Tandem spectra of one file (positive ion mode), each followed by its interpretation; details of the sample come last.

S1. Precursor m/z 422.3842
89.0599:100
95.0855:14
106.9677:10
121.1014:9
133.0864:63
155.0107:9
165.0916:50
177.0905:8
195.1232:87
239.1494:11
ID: Ion C23H52NO5+, likely [M+NH4]+ of C23H48O5; structure open. A better scan would help confirm this. tR 446 s.
Peaks: 195.1232 C8H19O5+; 121.1014 C9H13+; 95.0855 C7H11+
Possible structures for C23H48O5 [M+NH4]+ (probability): 2-[2-[2-(2-pentadecoxyethoxy)ethoxy]ethoxy]ethanol, CCCCCCCCCCCCCCCOCCOCCOCCOCCO (0.39); not listed (0.61)

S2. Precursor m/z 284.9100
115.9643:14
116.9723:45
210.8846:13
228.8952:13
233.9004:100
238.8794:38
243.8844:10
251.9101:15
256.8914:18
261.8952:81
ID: Reads as inorganic or metal-containing ion. tR 440 s.

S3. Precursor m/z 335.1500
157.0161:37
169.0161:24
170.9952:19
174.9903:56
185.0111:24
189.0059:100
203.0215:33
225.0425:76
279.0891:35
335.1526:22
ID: Reads as nickel adduct ion (NiC16H27N3O+). tR 449 s.

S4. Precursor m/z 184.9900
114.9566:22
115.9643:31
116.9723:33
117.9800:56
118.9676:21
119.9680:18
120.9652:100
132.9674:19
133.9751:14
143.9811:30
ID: Reads as inorganic or metal-containing ion. tR 441 s.

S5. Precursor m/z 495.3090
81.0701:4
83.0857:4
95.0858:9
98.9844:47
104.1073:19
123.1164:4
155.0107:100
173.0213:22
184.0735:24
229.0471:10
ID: Ion C24H48O8P+, likely [M+H]+ of C24H47O8P; structure open. Class: Glycerophospholipids. tR 437 s.
Peaks: 229.0471 C6H14O7P+; 184.0735 C9H12O4+•; 173.0213 C3H10O6P+; 155.0107 C3H8O5P+; 98.9844 H4O4P+; 95.0858 C7H11+; 81.0701 C6H9+

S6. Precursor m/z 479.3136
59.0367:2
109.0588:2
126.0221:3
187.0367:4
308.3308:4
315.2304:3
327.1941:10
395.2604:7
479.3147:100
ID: Tentative composition C29H44NaO4+. A better scan would help confirm this. tR 441 s.

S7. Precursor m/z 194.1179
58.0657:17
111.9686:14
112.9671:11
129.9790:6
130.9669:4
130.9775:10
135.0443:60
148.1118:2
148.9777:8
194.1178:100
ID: Ion C11H16NO2+, likely [M]+ of C11H16NO2; structure open. tR 442 s.
Peaks: 194.1178 C11H16NO2+ (precursor); 135.0443 C8H7O2+ (C3H9N lost); 58.0657 C3H8N+
Possible structures for C11H16NO2 [M]+ (probability): (4-carboxyphenyl)methyl-trimethylazanium, C[N+](C)(C)Cc1ccc(C(=O)O)cc1 (0.51); not listed (0.49)

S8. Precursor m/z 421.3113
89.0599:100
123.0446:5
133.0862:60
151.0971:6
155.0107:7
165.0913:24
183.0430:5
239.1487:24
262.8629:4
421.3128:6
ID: Tentative composition C29H41O2+. A better scan would help confirm this. tR 443 s.
Peaks: 421.3128 C29H41O2+ (precursor); 165.0913 C10H13O2+; 123.0446 C7H7O2+
Possible structures (probability): CC(C)=CCCC(C)=CC=CC(C)=CC=CC1(C)CCc2c(C)c(O)c(C)c(C)c2O1 as [M+H]+ (0.12); COc1cc(C)c(OC)c(CC=C(C)CC(O)C=C(C)CCC=C(C)C(O)CC=C(C)C)c1 as [M+H-2H2O]+ (in silico) (0.03); not listed (0.85)

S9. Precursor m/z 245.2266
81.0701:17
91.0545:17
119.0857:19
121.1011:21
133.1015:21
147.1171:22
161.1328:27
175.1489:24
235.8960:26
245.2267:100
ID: Fragments with one fitting formula: 161.1328 C12H17+, 147.1171 C11H15+, 133.1015 C10H13+, 121.1011 C9H13+, 119.0857 C9H11+, 91.0545 C7H7+, 81.0701 C6H9+. Possible markers: 91.0545 (benzyl or tropylium). tR 446 s.

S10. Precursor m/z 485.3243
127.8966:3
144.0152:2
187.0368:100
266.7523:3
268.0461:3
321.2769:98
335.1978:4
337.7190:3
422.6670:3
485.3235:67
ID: Candidate ion formulas, none certain: C28H46NaO5+ 0.08. tR 452 s.

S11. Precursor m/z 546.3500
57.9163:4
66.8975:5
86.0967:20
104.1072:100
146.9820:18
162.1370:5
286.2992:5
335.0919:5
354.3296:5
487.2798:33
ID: Tentatively the lipid LPC 18:0 (C26H54NO7P, [M+Na]+). tR 448 s.
Peaks: 487.2798 C23H45NaO7P+ (C3H9N lost); 146.9820 C2H5NaO4P+; 104.1072 C5H14NO+; 86.0967 C5H12N+

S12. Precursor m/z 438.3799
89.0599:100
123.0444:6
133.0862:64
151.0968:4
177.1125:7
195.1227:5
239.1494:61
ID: Ion C23H52NO6+, likely [M+NH4]+ of C23H48O6; structure open. tR 445 s.
Peaks: 239.1494 C10H23O6+; 195.1227 C8H19O5+; 151.0968 C6H15O4+; 123.0444 C7H7O2+
Possible structures for C23H48O6 [M+NH4]+ (probability): 2-[2-[2-[2-(2-tridecoxyethoxy)ethoxy]ethoxy]ethoxy]ethanol, CCCCCCCCCCCCCOCCOCCOCCOCCOCCO (0.20); CCCCCCCCCCCC(C)OCCOCCOCCOCCOCCO (in silico) (0.11); not listed (0.69)

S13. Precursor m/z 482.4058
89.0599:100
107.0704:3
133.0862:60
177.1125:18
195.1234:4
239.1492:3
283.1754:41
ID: Ion C25H56NO7+, likely [M+NH4]+ of C25H52O7; structure open. tR 443 s.
Peaks: 283.1754 C12H27O7+
Possible structures for C25H52O7 [M+NH4]+ (probability): CCCCCCCCCCCCCOCCOCCOCCOCCOCCOCCO (0.27); CCCCCCCCCCCC(C)OCCOCCOCCOCCOCCOCCO (in silico) (0.08); not listed (0.65)

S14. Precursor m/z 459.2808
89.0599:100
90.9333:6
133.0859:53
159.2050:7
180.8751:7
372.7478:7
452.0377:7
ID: Likely decaethylene glycol, OCCOCCOCCOCCOCCOCCOCCOCCOCCOCCO (C20H42O11, [M+H]+). tR 438 s.
Peaks: 133.0859 C6H13O3+ (piece *CCOCCOCCO); 89.0599 C4H9O2+ (piece *CCOCCO)
Possible structures for C20H42O11 [M+H]+ (probability): decaethylene glycol, OCCOCCOCCOCCOCCOCCOCCOCCOCCOCCO (0.79); not listed (0.21)

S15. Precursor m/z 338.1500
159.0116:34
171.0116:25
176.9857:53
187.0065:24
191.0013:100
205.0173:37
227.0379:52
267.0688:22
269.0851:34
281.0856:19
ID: Unknown. tR 450 s.

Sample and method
Organism: Mus musculus
MS platform: Q Exactive
Preparation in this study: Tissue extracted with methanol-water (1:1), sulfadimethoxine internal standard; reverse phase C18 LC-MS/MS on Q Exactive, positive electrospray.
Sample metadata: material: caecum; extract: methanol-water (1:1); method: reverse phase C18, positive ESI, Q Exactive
Study: ABX 3D Mouse Plates 1-16
